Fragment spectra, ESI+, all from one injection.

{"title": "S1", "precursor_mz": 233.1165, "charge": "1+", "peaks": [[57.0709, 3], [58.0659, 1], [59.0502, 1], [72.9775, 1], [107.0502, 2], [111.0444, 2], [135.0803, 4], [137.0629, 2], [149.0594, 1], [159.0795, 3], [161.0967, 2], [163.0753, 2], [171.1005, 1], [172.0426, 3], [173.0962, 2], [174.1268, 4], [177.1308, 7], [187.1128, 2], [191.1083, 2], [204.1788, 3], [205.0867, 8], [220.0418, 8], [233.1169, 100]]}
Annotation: Best ion formula, uncertain: C14H17O3+. This scan alone may not settle the call. tR 664 s. Energy setting: 30.

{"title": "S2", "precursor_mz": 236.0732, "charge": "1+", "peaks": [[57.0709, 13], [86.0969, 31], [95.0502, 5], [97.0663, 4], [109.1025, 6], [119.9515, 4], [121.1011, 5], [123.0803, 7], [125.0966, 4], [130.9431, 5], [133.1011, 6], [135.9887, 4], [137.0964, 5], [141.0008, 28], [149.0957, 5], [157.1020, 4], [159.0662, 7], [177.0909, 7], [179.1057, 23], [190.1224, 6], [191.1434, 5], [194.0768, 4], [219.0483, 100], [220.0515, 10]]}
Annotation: [M+NH4]+ of C12H10O2S; best candidate, uncertain: Diphenylsulfone, O=S(=O)(c1ccccc1)c1ccccc1. tR 664 s. Energy setting: 30.
Ranked candidates for C12H10O2S [M+NH4]+: Diphenylsulfone, O=S(=O)(c1ccccc1)c1ccccc1 53%; something else 47%
Peak formulas, by exact mass: 57.0709 C4H9+ loss of C8H5NO2S; 95.0502 C6H7O+ loss of C6H7NOS; 121.1011 C9H13+ loss of C3HNO2S; 123.0803 C8H11O+ loss of C4H3NOS; 133.1011 C10H13+ loss of C2HNO2S; 137.0964 C9H13O+ loss of C3HNOS; 141.0008 C6H5O2S+ loss of C6H9N; 149.0957 C10H13O+ loss of C2HNOS; 177.0909 C11H13O2+ loss of CHNS; 219.0483 C12H11O2S+ loss of NH3

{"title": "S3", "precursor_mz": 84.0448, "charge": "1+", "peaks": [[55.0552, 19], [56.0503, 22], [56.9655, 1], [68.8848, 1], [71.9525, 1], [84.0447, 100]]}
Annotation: Losses from the precursor: CO to 56.0503. Fragments with one fitting formula: 56.0503 C3H6N+. tR 665 s. Energy setting: 30.

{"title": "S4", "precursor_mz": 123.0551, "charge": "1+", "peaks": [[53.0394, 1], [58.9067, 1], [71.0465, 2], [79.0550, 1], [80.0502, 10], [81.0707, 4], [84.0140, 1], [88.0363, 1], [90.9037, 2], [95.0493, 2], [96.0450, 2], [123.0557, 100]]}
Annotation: [M+H]+ of C6H6N2O; probably Nicotinamide, NC(=O)c1cccnc1 or a near isomer. Class: Pyridines and derivatives. tR 666 s. Energy setting: 30.
Ranked candidates for C6H6N2O [M+H]+: Nicotinamide, NC(=O)c1cccnc1 43%; Isonicotinamide, NC(=O)c1ccncc1 5%; something else 52%
Peak formulas, by exact mass: 53.0394 C4H5+ loss of C2H2N2O; 80.0502 C5H6N+ loss of HNCO; 96.0450 C5H6NO+ loss of HCN; 123.0557 C6H7N2O+ precursor

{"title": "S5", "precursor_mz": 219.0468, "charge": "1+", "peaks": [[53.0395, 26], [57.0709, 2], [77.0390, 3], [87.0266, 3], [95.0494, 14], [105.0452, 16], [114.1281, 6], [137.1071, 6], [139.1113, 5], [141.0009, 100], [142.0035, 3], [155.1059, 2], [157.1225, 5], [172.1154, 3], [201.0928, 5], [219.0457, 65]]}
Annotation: Losses from the precursor: C6H6 to 141.0009. Formula candidates: C12H11O2S+ 0.60. Under C12H11O2S+: assigned ions: 141.0009 C6H5O2S+, 95.0494 C6H7O+, 53.0395 C4H5+. tR 666 s. Energy setting: 30.

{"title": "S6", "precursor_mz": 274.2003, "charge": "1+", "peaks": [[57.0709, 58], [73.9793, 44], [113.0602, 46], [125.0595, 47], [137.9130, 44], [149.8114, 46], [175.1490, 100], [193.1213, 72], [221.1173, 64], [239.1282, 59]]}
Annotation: Ion formula C14H28NO4+; adduct and structure open. This scan alone may not settle the call. tR 666 s. Energy setting: 30.

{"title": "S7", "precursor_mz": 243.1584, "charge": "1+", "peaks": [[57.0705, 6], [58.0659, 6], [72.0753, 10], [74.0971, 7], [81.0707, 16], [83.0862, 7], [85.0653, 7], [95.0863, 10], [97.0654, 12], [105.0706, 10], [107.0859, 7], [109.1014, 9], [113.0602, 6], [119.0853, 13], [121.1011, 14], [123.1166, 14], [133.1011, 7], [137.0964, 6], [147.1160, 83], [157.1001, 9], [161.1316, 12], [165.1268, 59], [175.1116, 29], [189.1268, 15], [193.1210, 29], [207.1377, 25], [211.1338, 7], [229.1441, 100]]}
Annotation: Tentatively the lipid FA 12:2;O2 methyl ester (C13H22O4, [M+H]+). tR 667 s. Energy setting: 30.
Peak formulas, by exact mass: 57.0705 C4H9+ loss of C9H14O4; 81.0707 C6H9+ loss of C7H14O4; 83.0862 C6H11+ loss of C7H12O4; 85.0653 C5H9O+ loss of C8H14O3; 95.0863 C7H11+ loss of C6H12O4; 97.0654 C6H9O+ loss of C7H14O3; 105.0706 C8H9+ loss of C5H14O4; 107.0859 C8H11+ loss of C5H12O4; 109.1014 C8H13+ loss of C5H10O4; 113.0602 C6H9O2+ loss of C7H14O2; 119.0853 C9H11+ loss of C4H12O4; 121.1011 C9H13+ loss of C4H10O4; 123.1166 C9H15+ loss of C4H8O4; 133.1011 C10H13+ loss of C3H10O4; 137.0964 C9H13O+ loss of C4H10O3; 175.1116 C12H15O+ loss of CH8O3; 207.1377 C13H19O2+ loss of 2 H2O; 211.1338 C12H19O3+ loss of CH4O; 229.1441 C12H21O4+ loss of CH2

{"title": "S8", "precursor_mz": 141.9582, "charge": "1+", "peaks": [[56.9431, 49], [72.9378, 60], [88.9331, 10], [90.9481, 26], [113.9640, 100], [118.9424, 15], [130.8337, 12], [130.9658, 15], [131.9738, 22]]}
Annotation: Likely inorganic or metal-containing ion. tR 667 s. Energy setting: 30.

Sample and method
Organism or sample type: Homo sapiens
Acquired on: Agilent 6545 QTOF
Preparation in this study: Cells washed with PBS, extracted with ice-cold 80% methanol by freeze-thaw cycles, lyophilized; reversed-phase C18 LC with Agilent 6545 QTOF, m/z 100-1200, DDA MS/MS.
Strain: MDA-MB-231
Genotype: KDM2B knockdown (shKDM2B)
Extract: 80% methanol
Material: breast cancer cells
This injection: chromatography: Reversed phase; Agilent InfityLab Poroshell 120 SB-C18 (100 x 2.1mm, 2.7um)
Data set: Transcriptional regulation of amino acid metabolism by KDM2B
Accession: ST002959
